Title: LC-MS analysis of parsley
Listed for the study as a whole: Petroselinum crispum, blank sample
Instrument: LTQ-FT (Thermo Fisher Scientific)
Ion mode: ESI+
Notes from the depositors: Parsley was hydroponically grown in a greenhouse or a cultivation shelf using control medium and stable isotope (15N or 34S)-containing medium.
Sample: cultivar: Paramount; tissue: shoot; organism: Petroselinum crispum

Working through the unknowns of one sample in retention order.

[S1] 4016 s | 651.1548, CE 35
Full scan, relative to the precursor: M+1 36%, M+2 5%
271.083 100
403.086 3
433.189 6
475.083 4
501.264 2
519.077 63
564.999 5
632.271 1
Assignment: Composition C29H31O17+; not identified further. A better scan would help confirm this.

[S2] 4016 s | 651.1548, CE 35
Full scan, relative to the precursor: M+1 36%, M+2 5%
271.059 100 C15H11O5+
272.019 80
314.186 1
356.249 1
403.202 1
433.259 3
434.110 6
475.399 4
476.254 3
501.030 2
502.190 4
519.037 27
520.102 95 C27H20O11+•
565.588 3
566.218 5
617.260 2
634.219 2
640.025 2
Assignment: C29H31O17+; most likely C29H30O17 as [M+H]+. No structure assigned. A better scan would help confirm this.

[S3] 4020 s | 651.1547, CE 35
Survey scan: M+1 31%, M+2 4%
271.029 100 C7H11O11+
313.173 1
403.164 3
433.041 5 C19H13O12+
475.169 3
501.112 2
519.105 60
565.130 5
633.226 1
Assignment: C29H31O17+; most likely C29H30O17 as [M+H]+. No structure assigned. A better scan would help confirm this.

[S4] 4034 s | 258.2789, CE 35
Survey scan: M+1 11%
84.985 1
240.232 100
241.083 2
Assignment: Tentative composition C16H36NO+. A better scan would help confirm this. Much of the strong signal is not assigned to this ion.

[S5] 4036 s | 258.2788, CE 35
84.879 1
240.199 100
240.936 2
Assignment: Tentative composition C16H36NO+. Much of the strong signal is not assigned to this ion.

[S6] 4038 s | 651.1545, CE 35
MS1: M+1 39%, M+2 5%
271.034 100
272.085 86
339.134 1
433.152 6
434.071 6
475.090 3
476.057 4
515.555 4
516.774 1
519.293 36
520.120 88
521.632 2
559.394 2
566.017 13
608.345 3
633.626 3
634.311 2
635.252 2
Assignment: Composition C29H31O17+; not identified further. A better scan would help confirm this.

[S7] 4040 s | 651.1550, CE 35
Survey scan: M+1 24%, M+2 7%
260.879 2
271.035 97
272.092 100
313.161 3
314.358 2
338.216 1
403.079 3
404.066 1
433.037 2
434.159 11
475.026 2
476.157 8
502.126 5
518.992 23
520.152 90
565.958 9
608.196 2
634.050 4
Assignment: Composition C29H31O17+; not identified further. A better scan would help confirm this. Much of the strong signal is not assigned to this ion.

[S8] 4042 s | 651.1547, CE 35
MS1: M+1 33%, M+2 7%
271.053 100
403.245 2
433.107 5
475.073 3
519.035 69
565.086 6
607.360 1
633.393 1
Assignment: Composition C29H31O17+; not identified further. A better scan would help confirm this.

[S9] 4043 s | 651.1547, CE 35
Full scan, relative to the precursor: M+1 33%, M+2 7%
271.097 100 C16H15O4+
272.155 79 C21H20+•
313.066 2
379.153 1
402.986 2
404.155 5
433.227 3
433.948 3
453.183 1
476.317 4
502.183 2
519.049 21
520.210 90
566.192 7
593.695 1
606.959 1
608.219 2
634.797 3
Assignment: Composition C29H31O17+; not identified further. A better scan would help confirm this.

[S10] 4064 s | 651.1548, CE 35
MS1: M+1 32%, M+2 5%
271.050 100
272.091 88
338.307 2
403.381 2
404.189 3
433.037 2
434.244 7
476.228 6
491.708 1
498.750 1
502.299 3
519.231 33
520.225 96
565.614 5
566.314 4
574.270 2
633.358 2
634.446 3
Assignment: Composition C29H31O17+; not identified further. A better scan would help confirm this. Much of the strong signal is not assigned to this ion.

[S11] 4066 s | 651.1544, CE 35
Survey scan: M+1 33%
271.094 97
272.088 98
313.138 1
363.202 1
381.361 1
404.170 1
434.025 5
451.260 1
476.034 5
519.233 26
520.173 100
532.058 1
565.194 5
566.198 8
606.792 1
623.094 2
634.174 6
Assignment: Composition C29H31O17+; not identified further. A better scan would help confirm this.

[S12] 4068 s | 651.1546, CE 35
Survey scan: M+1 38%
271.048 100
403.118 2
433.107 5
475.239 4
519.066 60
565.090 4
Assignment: Composition C29H31O17+; not identified further. A better scan would help confirm this. Much of the strong signal is not assigned to this ion.

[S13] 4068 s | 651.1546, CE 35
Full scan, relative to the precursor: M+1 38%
271.049 93
272.106 100 C16H16O4+•
313.964 1
350.169 2
398.347 1
404.140 3
433.144 2
434.037 6
475.981 4
484.182 1
519.162 37
520.085 95 C23H20O14+•
565.042 2
566.165 5
608.288 1
620.180 1
633.336 2
634.445 3
Assignment: Composition C29H31O17+; not identified further. A better scan would help confirm this.

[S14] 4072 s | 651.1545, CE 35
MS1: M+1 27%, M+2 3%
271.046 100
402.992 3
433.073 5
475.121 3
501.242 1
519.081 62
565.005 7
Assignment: Ranked ion formulas (unconfirmed): C23H32N4O16P+, score 0.21.

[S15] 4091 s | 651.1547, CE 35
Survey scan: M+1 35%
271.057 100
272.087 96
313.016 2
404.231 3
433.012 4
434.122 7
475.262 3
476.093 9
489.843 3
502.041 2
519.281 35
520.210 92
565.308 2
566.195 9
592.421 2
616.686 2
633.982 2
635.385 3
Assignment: Composition C29H31O17+; not identified further. A better scan would help confirm this.

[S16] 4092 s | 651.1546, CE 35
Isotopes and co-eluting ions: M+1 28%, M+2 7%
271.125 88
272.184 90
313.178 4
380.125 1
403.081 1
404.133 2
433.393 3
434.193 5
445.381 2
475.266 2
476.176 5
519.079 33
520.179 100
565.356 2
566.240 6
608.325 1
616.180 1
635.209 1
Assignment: Composition C29H31O17+; not identified further. A better scan would help confirm this. Much of the strong signal is not assigned to this ion.

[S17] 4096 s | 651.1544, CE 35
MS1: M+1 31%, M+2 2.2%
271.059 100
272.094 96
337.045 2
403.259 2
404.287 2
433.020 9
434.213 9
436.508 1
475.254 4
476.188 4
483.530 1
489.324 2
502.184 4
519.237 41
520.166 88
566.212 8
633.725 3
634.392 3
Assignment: Composition C29H31O17+; not identified further. A better scan would help confirm this. Much of the strong signal is not assigned to this ion.

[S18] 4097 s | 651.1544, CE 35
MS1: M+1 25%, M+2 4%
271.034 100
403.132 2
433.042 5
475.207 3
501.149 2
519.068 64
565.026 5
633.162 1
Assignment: Composition C29H31O17+; not identified further. A better scan would help confirm this. Much of the strong signal is not assigned to this ion.

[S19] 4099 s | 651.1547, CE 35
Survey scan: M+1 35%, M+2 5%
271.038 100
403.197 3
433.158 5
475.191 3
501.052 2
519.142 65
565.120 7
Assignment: Composition C29H31O17+; not identified further. A better scan would help confirm this.

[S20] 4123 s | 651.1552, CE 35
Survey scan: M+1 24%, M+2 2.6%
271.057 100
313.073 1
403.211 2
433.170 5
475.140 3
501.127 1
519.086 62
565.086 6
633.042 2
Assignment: Composition C29H31O17+; not identified further. A better scan would help confirm this.

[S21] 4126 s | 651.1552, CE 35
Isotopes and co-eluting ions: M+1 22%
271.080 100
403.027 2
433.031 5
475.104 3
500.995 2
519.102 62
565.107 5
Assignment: Composition C29H31O17+; not identified further. A better scan would help confirm this.

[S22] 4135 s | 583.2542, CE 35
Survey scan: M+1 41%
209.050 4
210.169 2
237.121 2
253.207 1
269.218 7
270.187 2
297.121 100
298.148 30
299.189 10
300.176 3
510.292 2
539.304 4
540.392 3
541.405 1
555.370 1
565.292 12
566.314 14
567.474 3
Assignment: Ranked ion formulas (unconfirmed): C31H37F2N4O3S+, score 0.13.

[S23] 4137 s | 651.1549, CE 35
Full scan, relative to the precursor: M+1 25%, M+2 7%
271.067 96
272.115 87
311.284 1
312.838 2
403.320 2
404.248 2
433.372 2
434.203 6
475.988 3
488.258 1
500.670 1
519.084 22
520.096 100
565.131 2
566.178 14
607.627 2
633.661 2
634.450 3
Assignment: Composition C29H31O17+; not identified further. A better scan would help confirm this.

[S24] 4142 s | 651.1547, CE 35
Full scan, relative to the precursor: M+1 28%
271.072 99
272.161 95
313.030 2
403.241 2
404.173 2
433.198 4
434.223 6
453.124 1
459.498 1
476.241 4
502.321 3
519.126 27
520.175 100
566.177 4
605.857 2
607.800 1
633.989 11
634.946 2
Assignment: Composition C29H31O17+; not identified further. A better scan would help confirm this. Much of the strong signal is not assigned to this ion.

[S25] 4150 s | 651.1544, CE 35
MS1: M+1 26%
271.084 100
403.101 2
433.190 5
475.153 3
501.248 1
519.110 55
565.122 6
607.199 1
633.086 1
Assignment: Composition C29H31O17+; not identified further. A better scan would help confirm this.
